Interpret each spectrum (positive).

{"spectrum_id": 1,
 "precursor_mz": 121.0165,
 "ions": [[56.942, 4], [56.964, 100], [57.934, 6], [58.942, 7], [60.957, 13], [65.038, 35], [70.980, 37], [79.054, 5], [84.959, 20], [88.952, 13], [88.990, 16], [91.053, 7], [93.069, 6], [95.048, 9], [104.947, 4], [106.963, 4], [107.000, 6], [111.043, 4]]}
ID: Probably not a sample metabolite as such: calcium adduct ion, CaC2H9O3+. It comes off at 8.7 min.

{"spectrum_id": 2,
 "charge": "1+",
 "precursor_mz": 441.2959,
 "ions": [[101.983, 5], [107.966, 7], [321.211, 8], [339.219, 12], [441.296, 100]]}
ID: Best ion formula, uncertain: C26H42NaO4+. This scan alone may not settle the call. It comes off at 8.7 min.

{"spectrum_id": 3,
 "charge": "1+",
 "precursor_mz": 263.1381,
 "ions": [[56.964, 5], [70.065, 100, "C4H8N+"], [71.068, 37], [81.069, 2], [82.064, 4], [84.959, 33], [95.085, 3], [98.975, 5], [102.970, 3], [116.984, 2], [121.084, 2], [158.927, 5], [168.072, 3], [176.937, 3], [189.005, 2]]}
ID: Best ion formula, uncertain: C14H19N2O3+. This ion alone may not settle the call. It comes off at 8.7 min.

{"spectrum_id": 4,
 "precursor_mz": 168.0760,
 "ions": [[56.964, 15], [59.940, 26], [67.054, 9, "C5H7+"], [69.044, 35, "C3H5N2+ (loss of C4H5NO2)"], [71.951, 11], [77.950, 12], [84.959, 61], [85.963, 10], [94.064, 23, "C6H8N+ (loss of CH2N2O2)"], [102.970, 9], [112.086, 26, "C5H10N3+ (loss of C2O2)"], [114.066, 12, "C4H8N3O+ (loss of C3H2O)"], [122.059, 20], [122.095, 13], [126.054, 16, "C6H8NO2+ (loss of CH2N2)"], [140.081, 100, "C6H10N3O+ (loss of CO)"], [150.054, 15], [168.077, 29, "C7H10N3O2+ (precursor)"]]}
ID: Best ion formula, uncertain: C7H10N3O2+. It comes off at 8.7 min.

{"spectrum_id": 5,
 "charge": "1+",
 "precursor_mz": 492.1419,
 "ions": [[136.075, 4, "C8H10NO+"], [137.082, 5], [149.070, 30, "C8H9N2O+"], [154.085, 5, "C8H12NO2+"], [168.047, 31, "C8H10NOS+"], [283.130, 12], [316.110, 100, "C16H18N3O2S+"], [325.100, 3], [492.142, 10, "C22H26N3O8S+ (precursor)"]]}
ID: Best ion formula, uncertain: C22H26N3O8S+. It comes off at 8.7 min.
Chance of each structure for C22H25N3O8S [M+H]+: COc1ccc2nc(SCc3ncc(C)c(OC4OC(C(=O)O)C(O)C(O)C4O)c3C)[nH]c2c1 (in silico): 0.10; not listed: 0.90

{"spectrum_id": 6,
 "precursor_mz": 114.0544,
 "ions": [[55.017, 16, "C3H3O+ (loss of C2H5NO)"], [55.054, 15, "C4H7+ (loss of CHNO2)"], [56.049, 10, "C3H6N+ (loss of C2H2O2)"], [58.065, 11, "C3H8N+ (loss of C2O2)"], [68.049, 87, "C4H6N+ (loss of CH2O2)"], [69.069, 20], [70.065, 31, "C4H8N+ (loss of CO2)"], [71.032, 10], [72.044, 27, "C3H6NO+ (loss of C2H2O)"], [79.054, 13], [82.028, 11, "C4H4NO+ (loss of CH4O)"], [84.080, 28], [86.059, 22, "C4H8NO+ (loss of CO)"], [86.071, 35], [96.044, 9, "C5H6NO+ (loss of H2O)"], [96.080, 11], [97.011, 9], [114.054, 100, "C5H8NO2+ (precursor)"]]}
ID: Likely formula C5H7NO2 ([M+H]+, ion C5H8NO2+). It comes off at 8.7 min.

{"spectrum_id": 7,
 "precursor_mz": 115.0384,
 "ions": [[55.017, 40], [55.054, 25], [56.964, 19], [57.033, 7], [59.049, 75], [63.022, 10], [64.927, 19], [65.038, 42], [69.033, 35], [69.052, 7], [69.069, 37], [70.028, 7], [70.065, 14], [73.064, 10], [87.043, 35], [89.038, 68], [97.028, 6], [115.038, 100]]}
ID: Precursor loses CO to 87.043, CH2O2 to 69.033, C2H4O2 to 55.017. Low-mass fragments fit 97.028 C5H5O2+, 87.043 C4H7O2+, 70.028 C3H4NO+, 69.033 C4H5O+, 65.038 C5H5+, 63.022 C5H3+, 59.049 C3H7O+, 57.033 C3H5O+, 55.054 C4H7+, 55.017 C3H3O+. It comes off at 8.7 min.

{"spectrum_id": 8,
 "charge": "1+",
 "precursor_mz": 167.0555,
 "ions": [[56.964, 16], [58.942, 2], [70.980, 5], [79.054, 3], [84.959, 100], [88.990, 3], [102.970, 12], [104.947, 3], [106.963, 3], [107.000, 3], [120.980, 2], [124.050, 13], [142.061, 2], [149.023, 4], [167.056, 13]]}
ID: Best ion formula, uncertain: C6H7N4O2+. The call may need more than this one scan. Much of the strong signal is not assigned to this ion. It comes off at 8.7 min.

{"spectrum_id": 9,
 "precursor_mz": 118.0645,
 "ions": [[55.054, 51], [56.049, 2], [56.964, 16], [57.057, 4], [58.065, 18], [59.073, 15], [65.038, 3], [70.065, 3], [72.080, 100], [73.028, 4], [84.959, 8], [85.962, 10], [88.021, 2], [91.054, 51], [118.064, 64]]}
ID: Best ion formula, uncertain: C8H8N+. It comes off at 8.7 min.

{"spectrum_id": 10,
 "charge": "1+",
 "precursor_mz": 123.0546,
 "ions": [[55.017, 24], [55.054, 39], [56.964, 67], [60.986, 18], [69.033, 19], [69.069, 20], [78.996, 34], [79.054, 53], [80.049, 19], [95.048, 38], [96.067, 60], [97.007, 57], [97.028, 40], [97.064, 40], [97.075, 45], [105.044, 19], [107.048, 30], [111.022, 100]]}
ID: Best ion formula, uncertain: C6H7N2O+. This scan alone may not settle the call. Much of the strong signal is not assigned to this ion. It comes off at 8.7 min.

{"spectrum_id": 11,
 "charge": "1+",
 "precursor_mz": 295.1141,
 "ions": [[55.054, 6, "C4H7+"], [56.964, 48], [57.070, 9, "C4H9+"], [67.054, 9, "C5H7+"], [69.069, 11, "C5H9+"], [71.085, 5, "C5H11+"], [81.069, 11, "C6H9+"], [84.959, 24], [93.069, 6, "C7H9+"], [95.085, 8, "C7H11+"], [109.100, 7, "C8H13+"], [114.996, 6], [158.926, 6], [207.098, 21, "C10H16NaO3+ (loss of C3H4O3)"], [249.107, 8, "C12H18NaO4+ (loss of CH2O2)"], [267.928, 9], [277.218, 6], [295.114, 100, "C13H20NaO6+ (precursor)"]]}
ID: Likely formula C13H20O6 ([M+Na]+, ion C13H20NaO6+). It comes off at 8.7 min.

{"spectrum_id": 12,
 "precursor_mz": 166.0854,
 "ions": [[56.964, 7], [69.982, 8], [71.951, 11], [87.993, 18], [96.080, 8, "C6H10N+ (loss of C3H2O2)"], [101.949, 62], [103.053, 17, "C8H7+ (loss of CH5NO2)"], [106.003, 21], [108.044, 14, "C6H6NO+ (loss of C3H6O)"], [119.960, 29], [120.019, 15, "C7H4O2+•"], [120.080, 100, "C8H10N+ (loss of CH2O2)"], [124.075, 8, "C7H10NO+ (loss of C2H2O)"], [137.970, 12], [138.054, 9, "C7H8NO2+ (loss of C2H4)"], [148.038, 7], [148.075, 8, "C9H10NO+ (loss of H2O)"], [166.085, 28, "C9H12NO2+ (precursor)"]]}
ID: Tentatively Phenylalanine, NC(Cc1ccccc1)C(=O)O (C9H11NO2, [M+H]+). It comes off at 8.7 min.
Chance of each structure for C9H11NO2 [M+H]+: Phenylalanine, NC(Cc1ccccc1)C(=O)O: 0.59; not listed: 0.41

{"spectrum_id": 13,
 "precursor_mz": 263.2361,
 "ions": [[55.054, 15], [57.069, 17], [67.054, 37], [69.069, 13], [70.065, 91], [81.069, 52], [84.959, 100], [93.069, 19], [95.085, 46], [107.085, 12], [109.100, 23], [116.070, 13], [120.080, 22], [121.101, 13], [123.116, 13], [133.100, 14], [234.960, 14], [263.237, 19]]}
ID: Low-mass fragments fit 133.100 C10H13+, 123.116 C9H15+, 121.101 C9H13+, 109.100 C8H13+, 107.085 C8H11+, 95.085 C7H11+, 93.069 C7H9+, 81.069 C6H9+, 69.069 C5H9+, 67.054 C5H7+, 57.069 C4H9+, 55.054 C4H7+. It comes off at 8.7 min.

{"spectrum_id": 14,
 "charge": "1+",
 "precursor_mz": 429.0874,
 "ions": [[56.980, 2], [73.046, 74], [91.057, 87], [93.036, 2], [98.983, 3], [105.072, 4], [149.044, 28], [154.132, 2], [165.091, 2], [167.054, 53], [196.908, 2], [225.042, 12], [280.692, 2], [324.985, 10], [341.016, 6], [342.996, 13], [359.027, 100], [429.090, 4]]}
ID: Likely siloxane background ion. It comes off at 8.7 min.

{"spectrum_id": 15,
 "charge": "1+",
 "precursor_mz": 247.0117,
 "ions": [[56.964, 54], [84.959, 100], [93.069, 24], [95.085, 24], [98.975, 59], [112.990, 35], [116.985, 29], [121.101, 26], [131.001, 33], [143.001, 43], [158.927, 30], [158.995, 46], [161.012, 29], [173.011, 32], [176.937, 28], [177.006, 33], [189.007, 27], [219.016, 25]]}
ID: Probably not a sample metabolite as such: calcium adduct ion, CaC7H11O7+. It comes off at 8.8 min.

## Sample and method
Organism: Homo sapiens
MS platform: Orbitrap Fusion Lumos
Study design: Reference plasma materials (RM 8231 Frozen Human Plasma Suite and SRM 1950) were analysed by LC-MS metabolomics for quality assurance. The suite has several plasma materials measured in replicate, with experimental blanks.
Material: plasma (NIST RM 8231 suite)
Group: suite 1 material C
Extract: cold ethanol protein precipitation
Method: C18 HSS T3, positive mode
Dataset: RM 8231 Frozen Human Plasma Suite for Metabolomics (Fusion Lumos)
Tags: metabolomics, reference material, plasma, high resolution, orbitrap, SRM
